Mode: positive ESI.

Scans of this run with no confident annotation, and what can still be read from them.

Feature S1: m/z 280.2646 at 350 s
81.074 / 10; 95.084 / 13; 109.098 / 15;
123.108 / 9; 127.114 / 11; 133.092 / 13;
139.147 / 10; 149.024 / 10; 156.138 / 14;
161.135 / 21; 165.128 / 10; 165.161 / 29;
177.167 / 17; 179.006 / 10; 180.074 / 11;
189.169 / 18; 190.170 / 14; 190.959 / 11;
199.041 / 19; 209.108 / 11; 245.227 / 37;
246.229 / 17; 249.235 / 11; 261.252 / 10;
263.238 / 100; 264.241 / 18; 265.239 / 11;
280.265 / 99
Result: A weak lead: FA 18:2 amide, C18H33NO, [M+H]+.

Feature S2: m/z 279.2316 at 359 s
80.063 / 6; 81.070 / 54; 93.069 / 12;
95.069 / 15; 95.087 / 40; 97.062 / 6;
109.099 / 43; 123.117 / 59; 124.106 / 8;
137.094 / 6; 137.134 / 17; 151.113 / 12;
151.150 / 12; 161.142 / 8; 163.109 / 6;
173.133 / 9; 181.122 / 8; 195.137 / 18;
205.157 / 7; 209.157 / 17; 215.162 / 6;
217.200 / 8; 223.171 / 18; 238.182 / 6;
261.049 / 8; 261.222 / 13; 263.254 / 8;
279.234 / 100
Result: Composition C18H31O2+; not identified further. A better scan would help confirm this.

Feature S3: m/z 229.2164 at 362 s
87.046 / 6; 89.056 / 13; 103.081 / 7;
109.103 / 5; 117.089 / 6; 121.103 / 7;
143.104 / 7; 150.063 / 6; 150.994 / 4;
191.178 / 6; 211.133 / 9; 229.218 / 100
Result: Likely formula C14H28O2 ([M+H]+, ion C14H29O2+).

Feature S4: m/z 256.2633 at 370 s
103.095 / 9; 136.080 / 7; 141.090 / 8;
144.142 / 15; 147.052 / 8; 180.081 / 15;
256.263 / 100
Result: Composition C16H34NO+; not identified further. A better scan would help confirm this.

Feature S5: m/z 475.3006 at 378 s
109.103 / 3; 147.114 / 3; 149.149 / 2;
251.050 / 17; 306.682 / 2; 307.111 / 18 <C16H20O4P+>;
308.128 / 4; 311.891 / 2; 332.072 / 2;
363.172 / 100 <C20H28O4P+>; 364.175 / 13; 365.174 / 3;
419.235 / 68 <C24H36O4P+ loss of C4H8>; 420.240 / 14; 421.247 / 4 <C24H38O4P+ loss of C4H6>;
429.241 / 2; 472.352 / 3; 473.345 / 4;
475.300 / 23 <precursor>
Result: [M+H]+ of C28H43O4P; best candidate, uncertain: bis(2,4-ditert-butylphenyl) hydrogen phosphate, CC(C)(C)c1ccc(OP(=O)(O)Oc2ccc(C(C)(C)C)cc2C(C)(C)C)c(C(C)(C)C)c1. Class: Organic phosphoric acids and derivatives. Estimated probability 0.55.
Chance of each structure for C28H43O4P [M+H]+: bis(2,4-ditert-butylphenyl) hydrogen phosphate, CC(C)(C)c1ccc(OP(=O)(O)Oc2ccc(C(C)(C)C)cc2C(C)(C)C)c(C(C)(C)C)c1, p=55%; none of these, p=45%

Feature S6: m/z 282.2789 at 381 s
81.070 / 4 <C6H9+>; 83.086 / 9 <C6H11+>; 86.061 / 2 <C4H8NO+>;
95.087 / 5 <C7H11+>; 97.100 / 10 <C7H13+>; 100.077 / 3;
109.101 / 3 <C8H13+>; 111.078 / 4; 114.090 / 3;
123.116 / 2 <C9H15+>; 125.131 / 2 <C9H17+>; 128.106 / 2;
142.123 / 3 <C8H16NO+>; 151.143 / 3; 156.137 / 2;
157.159 / 3 <C10H21O+>; 163.150 / 3; 165.163 / 2 <C12H21+>;
170.152 / 3; 184.172 / 2; 198.181 / 3;
212.200 / 2 <C13H26NO+ loss of C5H10>; 226.217 / 4 <C14H28NO+ loss of C4H8>; 247.242 / 18 <C18H31+ loss of H2O + NH3>;
248.245 / 3; 265.252 / 18 <C18H33O+ loss of NH3>; 266.260 / 4;
282.279 / 100 <precursor>
Result: A weak lead: FA 18:1 amide, C18H35NO, [M+H]+. Estimated probability 0.54.

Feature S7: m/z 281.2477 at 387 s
81.070 / 12 <C6H9+>; 83.086 / 10 <C6H11+>; 97.101 / 14 <C7H13+>;
109.103 / 9; 111.118 / 9; 121.100 / 8 <C9H13+>;
137.094 / 6; 149.134 / 11; 161.131 / 6;
163.147 / 6; 165.128 / 14 <C11H17O+>; 165.162 / 7;
167.143 / 11 <C11H19O+>; 175.147 / 12; 179.143 / 13 <C12H19O+>;
179.180 / 8 <C13H23+>; 185.152 / 7 <C11H21O2+ loss of C7H12>; 189.163 / 12;
193.158 / 11 <C13H21O+ loss of C5H12O>; 199.170 / 8 <C12H23O2+ loss of C6H10>; 207.170 / 15;
211.173 / 6; 221.224 / 9; 245.227 / 57 <C18H29+ loss of 2 H2O>;
246.230 / 22; 263.237 / 100 <C18H31O+ loss of H2O>; 264.241 / 18;
281.247 / 34
Result: Likely formula C18H32O2 ([M+H]+, ion C18H33O2+). Class: Fatty Acyls. Estimated probability 0.81.

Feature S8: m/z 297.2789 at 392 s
81.069 / 25 <C6H9+>; 93.069 / 15 <C7H9+>; 95.083 / 10;
97.100 / 12; 109.100 / 12 <C8H13+>; 111.076 / 18;
111.118 / 8; 121.101 / 10 <C9H13+>; 123.118 / 7 <C9H15+>;
125.094 / 11; 135.118 / 47; 136.119 / 8;
139.113 / 13; 149.130 / 10; 153.126 / 7 <C10H17O+>;
163.146 / 16; 167.145 / 17; 168.176 / 6;
177.164 / 13; 191.179 / 8; 195.165 / 7;
205.196 / 11; 209.187 / 11; 247.241 / 100 <C18H31+ loss of CH6O2>;
248.249 / 8; 265.253 / 54 <C18H33O+ loss of CH4O>; 266.259 / 21;
297.278 / 26 <precursor>
Result: Likely formula C19H36O2 ([M+H]+, ion C19H37O2+). A better scan would help confirm this. Estimated probability 0.71.

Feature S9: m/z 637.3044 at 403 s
142.081 / 3; 147.121 / 3; 148.121 / 5;
149.130 / 4; 155.066 / 3 <C3H11N2O5+>; 163.014 / 3;
175.018 / 3; 184.963 / 4; 239.048 / 5;
312.945 / 2; 313.169 / 4; 322.134 / 3;
336.255 / 3; 337.020 / 19; 338.042 / 3;
339.021 / 3; 359.162 / 2 <C11H24N6NaO6+>; 369.243 / 5 <C13H33N6O6+>;
393.081 / 12; 394.092 / 6; 449.149 / 5;
511.041 / 3; 525.183 / 8; 562.781 / 3;
581.244 / 48; 582.242 / 17; 583.250 / 3;
637.306 / 100 <precursor>
Result: Ion formula probably C23H46N6NaO13+. Estimated probability 0.66.
Chance of each structure for C23H46N6O13 [M+Na]+: Neomycin, NCC1OC(OC2C(CO)OC(OC3C(O)C(N)CC(N)C3OC3OC(CN)C(O)C(O)C3N)C2O)C(N)C(O)C1O, p=16%; none of these, p=84%

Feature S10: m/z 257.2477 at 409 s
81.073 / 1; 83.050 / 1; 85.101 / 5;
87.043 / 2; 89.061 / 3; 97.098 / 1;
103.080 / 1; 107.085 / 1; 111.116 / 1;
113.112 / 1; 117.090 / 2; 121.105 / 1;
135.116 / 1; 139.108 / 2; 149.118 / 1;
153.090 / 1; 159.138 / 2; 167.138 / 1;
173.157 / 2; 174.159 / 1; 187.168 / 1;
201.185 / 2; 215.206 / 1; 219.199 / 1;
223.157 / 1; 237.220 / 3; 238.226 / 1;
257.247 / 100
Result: Composition C16H33O2+; not identified further.

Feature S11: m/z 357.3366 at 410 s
79.054 / 31 <C6H7+>; 81.071 / 50 <C6H9+>; 83.085 / 83 <C6H11+>;
85.100 / 59; 93.070 / 28 <C7H9+>; 95.086 / 46 <C7H11+>;
97.100 / 44 <C7H13+>; 99.080 / 22 <C6H11O+>; 107.086 / 26 <C8H11+>;
109.101 / 36 <C8H13+>; 111.079 / 33 <C7H11O+>; 115.076 / 27 <C6H11O2+>;
121.101 / 45 <C9H13+>; 122.103 / 25; 125.096 / 25 <C8H13O+>;
125.129 / 21; 135.118 / 34; 149.133 / 34 <C11H17+>;
153.129 / 32; 157.117 / 29; 163.146 / 23;
167.141 / 24; 177.168 / 28; 191.178 / 42 <C14H23+>;
195.174 / 32 <C13H23O+>; 303.305 / 57 <C22H39+ loss of 3 H2O>; 321.311 / 100;
322.316 / 43
Result: Likely formula C22H44O3 ([M+H]+, ion C22H45O3+). Class: Fatty Acyls. Estimated probability 0.94.
Chance of each structure for C22H44O3 [M+H]+: 22-hydroxydocosanoate, O=C(O)CCCCCCCCCCCCCCCCCCCCCO, p=31%; 9-hydroxydocosanoic acid, CCCCCCCCCCCCCC(O)CCCCCCCC(=O)O, p=3%; none of these, p=66%

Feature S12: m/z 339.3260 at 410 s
83.086 / 28 <C6H11+>; 85.100 / 30 <C6H13+>; 95.086 / 19 <C7H11+>;
97.063 / 20; 97.100 / 28 <C7H13+>; 109.100 / 14;
115.076 / 15 <C6H11O2+>; 121.101 / 15 <C9H13+>; 123.118 / 14 <C9H15+>;
125.094 / 25; 135.116 / 24 <C10H15+>; 149.130 / 26;
157.123 / 14 <C9H17O2+>; 163.148 / 25 <C12H19+>; 167.143 / 36 <C11H19O+>;
177.165 / 35; 181.158 / 32 <C12H21O+>; 191.178 / 27;
195.174 / 31 <C13H23O+>; 205.193 / 18; 209.191 / 22 <C14H25O+>;
219.212 / 21; 223.203 / 14; 237.220 / 24 <C16H29O+>;
303.304 / 74 <C22H39+ loss of 2 H2O>; 321.316 / 100 <C22H41O+ loss of H2O>; 322.318 / 33;
337.105 / 29
Result: A weak lead: FA 22:1, C22H42O2, [M+H]+. Estimated probability 0.51.

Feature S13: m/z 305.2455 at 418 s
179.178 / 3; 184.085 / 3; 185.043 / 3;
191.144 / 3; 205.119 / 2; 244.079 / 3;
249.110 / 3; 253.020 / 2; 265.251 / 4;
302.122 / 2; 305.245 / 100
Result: Composition C18H34NaO2+; not identified further. This ion alone may not settle the call.

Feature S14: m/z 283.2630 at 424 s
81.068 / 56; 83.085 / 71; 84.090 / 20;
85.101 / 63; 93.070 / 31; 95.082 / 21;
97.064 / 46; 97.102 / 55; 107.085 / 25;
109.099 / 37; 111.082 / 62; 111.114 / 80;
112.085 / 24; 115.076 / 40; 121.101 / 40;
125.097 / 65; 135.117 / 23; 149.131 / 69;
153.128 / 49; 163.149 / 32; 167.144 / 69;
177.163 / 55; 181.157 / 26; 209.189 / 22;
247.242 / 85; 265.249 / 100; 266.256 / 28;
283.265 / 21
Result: Composition C18H35O2+; not identified further.

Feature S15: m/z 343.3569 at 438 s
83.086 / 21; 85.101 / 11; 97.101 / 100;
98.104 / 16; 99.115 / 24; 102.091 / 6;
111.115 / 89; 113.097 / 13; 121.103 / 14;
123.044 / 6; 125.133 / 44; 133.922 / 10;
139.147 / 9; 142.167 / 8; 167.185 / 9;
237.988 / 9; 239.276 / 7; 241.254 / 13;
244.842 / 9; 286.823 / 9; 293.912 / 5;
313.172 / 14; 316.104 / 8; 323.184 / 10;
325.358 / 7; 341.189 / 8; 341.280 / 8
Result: Composition C22H47O2+; not identified further. A better scan would help confirm this.

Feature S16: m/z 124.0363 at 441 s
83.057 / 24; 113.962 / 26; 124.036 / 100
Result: Ion formula probably C4H7NNaO2+. A better scan would help confirm this.

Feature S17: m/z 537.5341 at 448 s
119.085 / 2; 122.059 / 2; 137.132 / 2;
143.098 / 2; 195.968 / 2; 253.261 / 4;
254.246 / 3; 281.295 / 42 <C18H37N2+>; 281.339 / 2;
282.278 / 100 <C18H36NO+>; 283.283 / 13; 299.306 / 76 <C18H39N2O+>;
300.306 / 8; 301.317 / 2; 321.162 / 2;
407.193 / 2; 447.066 / 3; 517.466 / 2;
518.464 / 2; 535.521 / 2; 537.537 / 62 <precursor>
Result: Tentatively N-[2-(hexadecanoylamino)ethyl]hexadecanamide, CCCCCCCCCCCCCCCC(=O)NCCNC(=O)CCCCCCCCCCCCCCC or a related isomer (C34H68N2O2, [M+H]+). Estimated probability 0.65.
Chance of each structure for C34H68N2O2 [M+H]+: N-[2-(hexadecanoylamino)ethyl]hexadecanamide, CCCCCCCCCCCCCCCC(=O)NCCNC(=O)CCCCCCCCCCCCCCC, p=65%; none of these, p=35%

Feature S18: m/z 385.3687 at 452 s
81.071 / 33; 83.085 / 23 <C6H11+>; 85.101 / 60 <C6H13+>;
97.066 / 26; 97.101 / 42 <C7H13+>; 99.117 / 25 <C7H15+>;
109.100 / 23 <C8H13+>; 111.082 / 29; 111.114 / 27;
121.106 / 27; 125.097 / 24; 129.092 / 24 <C7H13O2+>;
135.117 / 58 <C10H15+>; 137.128 / 22; 139.110 / 43;
149.131 / 24; 153.126 / 27; 155.187 / 21;
163.146 / 39; 167.145 / 45; 171.138 / 34 <C10H19O2+>;
199.168 / 26 <C12H23O2+>; 205.197 / 37; 223.202 / 21;
241.216 / 30 <C15H29O2+>; 331.335 / 86 <C24H43+ loss of 3 H2O>; 349.347 / 100 <C24H45O+ loss of 2 H2O>;
350.352 / 45
Result: Ion formula probably C24H49O3+. A better scan would help confirm this. Estimated probability 0.70.
Chance of each structure for C24H48O3 [M+H]+: 24-hydroxytetracosanoate, O=C(O)CCCCCCCCCCCCCCCCCCCCCCCO, p=10%; none of these, p=90%

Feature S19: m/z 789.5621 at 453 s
183.051 / 3; 191.105 / 3; 207.097 / 3;
252.117 / 3; 262.185 / 3; 267.077 / 3;
269.139 / 3 <C14H21O5+>; 335.339 / 3; 339.137 / 3;
351.188 / 3; 357.272 / 3; 381.184 / 3;
397.270 / 12 <C24H38NaO3+>; 398.275 / 5; 407.349 / 5;
415.231 / 3; 415.284 / 13 <C26H39O4+>; 417.295 / 4 <C24H42NaO4+>;
423.297 / 4; 425.244 / 3; 433.291 / 6;
434.332 / 3; 453.202 / 3; 503.362 / 3;
699.564 / 3 <C46H76NaO3+ loss of C2H2O4>; 770.381 / 3; 787.426 / 3;
789.563 / 100 <precursor>
Result: Ion formula probably C48H78NaO7+. A better scan would help confirm this. Estimated probability 0.69.
